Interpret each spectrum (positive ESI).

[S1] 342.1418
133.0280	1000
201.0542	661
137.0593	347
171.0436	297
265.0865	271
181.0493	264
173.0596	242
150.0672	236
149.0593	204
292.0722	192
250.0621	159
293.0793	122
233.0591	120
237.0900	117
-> Tentative composition C20H21O5+. What was isolated is the M+1 isotope of that ion. (p = 0.81). Retention 584 s.

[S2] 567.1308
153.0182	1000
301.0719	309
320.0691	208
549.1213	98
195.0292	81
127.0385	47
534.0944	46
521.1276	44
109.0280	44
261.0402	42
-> Tentative formulas, best first: C33H19N4O6+ (87% of fragment height). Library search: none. Retention 584 s.

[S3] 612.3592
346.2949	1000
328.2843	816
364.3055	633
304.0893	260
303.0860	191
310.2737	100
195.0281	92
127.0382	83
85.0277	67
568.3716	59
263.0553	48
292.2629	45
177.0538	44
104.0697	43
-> Peaks explained: 364.3055 C19H42NO5+, 346.2949 C19H40NO4+, 328.2843 C19H38NO3+. Likely formula C28H53NO13 ([M+H]+, ion C28H54NO13+). (p = 0.83). Retention 588 s.

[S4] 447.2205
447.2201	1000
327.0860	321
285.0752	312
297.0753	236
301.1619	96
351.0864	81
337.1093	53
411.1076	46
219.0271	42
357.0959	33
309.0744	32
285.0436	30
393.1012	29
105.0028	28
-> Losses from the precursor: C6H10O4 to 301.1619. Assigned ions: 337.1093 C11H22NaO10+, 301.1619 C13H26NaO6+. Tentative composition C19H36NaO10+. Retention 589 s.

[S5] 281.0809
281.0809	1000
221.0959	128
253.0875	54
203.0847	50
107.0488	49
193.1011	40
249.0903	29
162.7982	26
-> Tentative composition C17H13O4+. (p = 0.73). Retention 589 s.

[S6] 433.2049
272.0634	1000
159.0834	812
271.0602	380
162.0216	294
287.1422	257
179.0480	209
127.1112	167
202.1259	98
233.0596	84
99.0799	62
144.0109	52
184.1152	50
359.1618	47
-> Ion formula C18H34NaO10+; adduct and structure open. Another ion of the same compound would help confirm this. Some main peaks are unassigned, so the spectrum may be mixed. Retention 589 s.

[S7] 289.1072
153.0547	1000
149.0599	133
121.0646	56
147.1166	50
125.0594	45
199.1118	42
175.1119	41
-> Likely formula C16H16O5 ([M+H]+, ion C16H17O5+). (p = 0.83). Retention 591 s.

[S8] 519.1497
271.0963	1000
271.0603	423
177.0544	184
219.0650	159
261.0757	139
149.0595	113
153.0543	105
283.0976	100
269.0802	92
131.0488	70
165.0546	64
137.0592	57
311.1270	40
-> Tentative composition C25H27O12+. (p = 0.79). Retention 592 s.
Ranked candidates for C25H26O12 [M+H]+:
- 6'-Malonyl-3-Glu Medicarpin (NMR), COc1ccc2c(c1)OC1c3ccc(OC4OC(COC(=O)CC(=O)O)C(O)C(O)C4O)cc3OCC21: 0.17
- not listed: 0.83

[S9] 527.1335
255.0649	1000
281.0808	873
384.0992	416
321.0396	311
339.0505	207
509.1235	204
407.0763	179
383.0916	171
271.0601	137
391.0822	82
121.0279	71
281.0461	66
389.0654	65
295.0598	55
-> Likely formula C30H22O9 ([M+H]+, ion C30H23O9+). (p = 0.70). Retention 594 s.

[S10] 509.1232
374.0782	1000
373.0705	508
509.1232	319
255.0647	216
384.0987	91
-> Tentative composition C30H21O8+. Another ion of the same compound would help confirm this. (p = 0.79). Retention 594 s.

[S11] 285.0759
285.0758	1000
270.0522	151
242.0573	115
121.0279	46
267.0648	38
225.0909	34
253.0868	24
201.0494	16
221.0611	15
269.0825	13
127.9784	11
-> Losses from the precursor: H2O to 267.0648. Assigned ions: 267.0648 C16H11O4+, 121.0279 C7H5O2+. [M+H]+ of C16H12O5; a weak lead is Acacetin, COc1ccc(-c2cc(=O)c3c(O)cc(O)cc3o2)cc1 or something close to it. (p = 0.51). Retention 595 s.
Ranked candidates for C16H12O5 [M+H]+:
- Acacetin, COc1ccc(-c2cc(=O)c3c(O)cc(O)cc3o2)cc1: 0.20
- Genkwanin, COc1cc(O)c2c(=O)cc(-c3ccc(O)cc3)oc2c1: 0.08
- not listed: 0.72

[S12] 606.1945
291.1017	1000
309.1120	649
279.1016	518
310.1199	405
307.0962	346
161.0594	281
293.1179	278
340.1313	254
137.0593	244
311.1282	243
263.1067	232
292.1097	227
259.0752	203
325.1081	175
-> Small ions: 137.0593 C8H9O2+. No confident formula. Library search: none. Retention 595 s.

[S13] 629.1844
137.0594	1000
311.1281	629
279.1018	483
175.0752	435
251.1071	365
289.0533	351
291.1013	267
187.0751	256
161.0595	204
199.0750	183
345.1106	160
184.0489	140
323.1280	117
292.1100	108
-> Assigned ions: 175.0752 C11H11O2+, 137.0594 C8H9O2+. Likely formula C29H34O14 ([M+Na]+, ion C29H34NaO14+). Likely class: 2-arylbenzofuran flavonoids. (p = 0.89). Retention 595 s.
Ranked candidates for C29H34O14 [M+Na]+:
- COc1cc(C2Oc3c(OC)cc(C=CCOC4OC(COC(=O)CC(=O)O)C(O)C(O)C4O)cc3C2CO)ccc1O (in silico): 0.14
- not listed: 0.86

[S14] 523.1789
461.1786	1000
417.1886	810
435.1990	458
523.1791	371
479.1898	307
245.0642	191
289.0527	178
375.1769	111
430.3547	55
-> Ion formula C23H32NaO12+; adduct and structure open. Retention 595 s.

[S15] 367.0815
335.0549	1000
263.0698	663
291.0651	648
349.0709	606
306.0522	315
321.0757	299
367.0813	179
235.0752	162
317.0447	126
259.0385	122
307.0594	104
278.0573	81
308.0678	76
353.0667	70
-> Losses from the precursor: H2O to 349.0709, CH4O to 335.0549, CH2O2 to 321.0757, C2H4O2 to 307.0594. Fragments: 335.0549 C19H11O6+, 321.0757 C19H13O5+, 291.0651 C18H11O4+, 263.0698 C17H11O3+. Likely formula C20H14O7 ([M+H]+, ion C20H15O7+). (p = 0.90). Retention 595 s.

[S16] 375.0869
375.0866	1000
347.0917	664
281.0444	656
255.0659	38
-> Losses from the precursor: CO to 347.0917. No confident formula. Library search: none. Retention 595 s.

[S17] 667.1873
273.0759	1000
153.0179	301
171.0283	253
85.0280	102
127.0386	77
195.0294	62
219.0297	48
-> Assigned ions: 273.0759 C15H13O5+, 171.0283 C7H7O5+, 153.0179 C7H5O4+. [M+H]+ of C30H34O17; a weak lead is 6''-O-Malonylnaringin, CC1OC(OC2C(Oc3cc(O)c4c(c3)OC(c3ccc(O)cc3)CC4=O)OC(COC(=O)CC(=O)O)C(O)C2O)C(O)C(O)C1O or something close to it. (p = 0.54). Retention 596 s.
Ranked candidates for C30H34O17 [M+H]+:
- 6''-O-Malonylnaringin, CC1OC(OC2C(Oc3cc(O)c4c(c3)OC(c3ccc(O)cc3)CC4=O)OC(COC(=O)CC(=O)O)C(O)C2O)C(O)C(O)C1O: 0.54
- not listed: 0.46

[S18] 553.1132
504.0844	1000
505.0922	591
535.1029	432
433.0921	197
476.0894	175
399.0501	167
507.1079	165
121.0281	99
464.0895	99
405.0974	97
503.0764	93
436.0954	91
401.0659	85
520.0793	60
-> Likely formula C31H20O10 ([M+H]+, ion C31H21O10+). Retention 597 s.

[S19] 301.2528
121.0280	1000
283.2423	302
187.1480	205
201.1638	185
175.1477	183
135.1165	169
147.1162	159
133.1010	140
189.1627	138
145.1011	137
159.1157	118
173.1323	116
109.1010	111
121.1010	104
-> Losses from the precursor: H2O to 283.2423. Fragments: 201.1638 C15H21+, 187.1480 C14H19+, 175.1477 C13H19+. Ion formula C21H33O+; adduct and structure open. (p = 0.99). Retention 602 s.
Ranked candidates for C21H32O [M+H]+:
- Allylestrenol, C=CCC1(O)CCC2C3CCC4=CCCCC4C3CCC21C: 0.23
- henicosa-6,9,12,15,18-pentaen-2-one, CCC=CCC=CCC=CCC=CCC=CCCCC(C)=O: 0.13
- henicosa-3,6,8,12,15,18-hexaen-10-ol, CCC=CCC=CC=CC(O)CC=CCC=CCC=CCC: 0.04
- not listed: 0.60

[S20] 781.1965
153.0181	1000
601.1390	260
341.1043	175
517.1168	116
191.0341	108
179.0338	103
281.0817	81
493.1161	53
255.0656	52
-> Tentative composition C38H37O18+. (p = 0.69). Retention 602 s.

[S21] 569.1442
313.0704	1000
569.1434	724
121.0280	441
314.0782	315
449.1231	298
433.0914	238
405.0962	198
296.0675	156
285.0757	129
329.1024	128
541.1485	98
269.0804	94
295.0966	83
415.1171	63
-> Fragments: 541.1485 C31H25O9+, 433.0914 C24H17O8+, 405.0962 C23H17O7+, 313.0704 C17H13O6+, 285.0757 C16H13O5+, 121.0280 C7H5O2+. Tentative composition C32H25O10+. (p = 0.83). Retention 603 s.

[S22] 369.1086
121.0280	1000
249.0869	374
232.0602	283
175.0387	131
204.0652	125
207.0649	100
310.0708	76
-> Tentative formulas, best first: C19H17N2O6+ (100% of fragment height). The first would be C19H16N2O6 as [M+H]+. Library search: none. Retention 603 s.

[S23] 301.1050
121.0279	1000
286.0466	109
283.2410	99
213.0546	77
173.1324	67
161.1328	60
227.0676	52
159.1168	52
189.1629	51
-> Small ions: 173.1324 C13H17+, 159.1168 C12H15+. No confident formula. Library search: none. Retention 604 s.

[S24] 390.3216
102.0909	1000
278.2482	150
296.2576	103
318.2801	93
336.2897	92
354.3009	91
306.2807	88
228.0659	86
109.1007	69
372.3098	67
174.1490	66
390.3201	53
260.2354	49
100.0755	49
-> Likely formula C21H43NO5 ([M+H]+, ion C21H44NO5+). (p = 0.81). Retention 605 s.

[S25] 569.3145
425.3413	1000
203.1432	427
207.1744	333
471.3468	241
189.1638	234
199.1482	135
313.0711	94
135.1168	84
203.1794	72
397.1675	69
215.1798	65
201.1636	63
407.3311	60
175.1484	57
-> Fragments: 425.3413 C29H45O2+, 207.1744 C14H23O+, 203.1432 C14H19O+. Likely formula C30H48O8S ([M+H]+, ion C30H49O8S+). (p = 0.88). Retention 605 s.

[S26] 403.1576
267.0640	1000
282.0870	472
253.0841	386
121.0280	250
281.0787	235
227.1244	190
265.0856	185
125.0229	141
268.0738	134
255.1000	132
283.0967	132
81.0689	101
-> Losses from the precursor: C6H8O6 to 227.1244. Small ions: 125.0229 C6H5O3+. No confident formula. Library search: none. Retention 606 s.

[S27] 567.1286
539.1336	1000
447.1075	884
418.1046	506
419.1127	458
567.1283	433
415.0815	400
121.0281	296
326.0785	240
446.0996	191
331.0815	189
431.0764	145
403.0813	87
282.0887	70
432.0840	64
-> Likely formula C32H22O10 ([M+H]+, ion C32H23O10+). (p = 0.76). Retention 607 s.

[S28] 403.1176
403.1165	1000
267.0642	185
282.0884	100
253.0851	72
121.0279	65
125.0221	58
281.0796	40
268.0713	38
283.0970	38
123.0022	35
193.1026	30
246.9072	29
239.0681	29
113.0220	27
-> Tentative composition C24H19O6+. (p = 0.71). Retention 607 s.

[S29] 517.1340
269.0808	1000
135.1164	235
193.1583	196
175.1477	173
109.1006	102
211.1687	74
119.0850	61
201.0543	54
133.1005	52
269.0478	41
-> Assigned ions: 269.0808 C16H13O4+, 201.0543 C12H9O3+, 175.1477 C13H19+, 135.1164 C10H15+, 119.0850 C9H11+, 109.1006 C8H13+. [M+H]+ of C25H24O12; a weak lead is 6'-Malonyl Ononin, COc1ccc(-c2coc3cc(OC4OC(COC(=O)CC(=O)O)C(O)C(O)C4O)ccc3c2=O)cc1 or something close to it. (p = 0.64). Retention 608 s.
Ranked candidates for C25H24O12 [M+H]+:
- 6'-Malonyl Ononin, COc1ccc(-c2coc3cc(OC4OC(COC(=O)CC(=O)O)C(O)C(O)C4O)ccc3c2=O)cc1: 0.13
- not listed: 0.87

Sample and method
Organism: Sorghum bicolor
Mass spectrometer: Orbitrap Fusion
Preparation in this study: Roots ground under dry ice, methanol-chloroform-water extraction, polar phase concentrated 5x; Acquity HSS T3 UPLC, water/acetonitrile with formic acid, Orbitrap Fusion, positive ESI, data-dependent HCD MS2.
This injection: method: HSS T3 reversed-phase LC, positive ESI, Orbitrap Fusion; material: root; strain: accession PI56
Study: Sorghum Root Metabolomics
MassIVE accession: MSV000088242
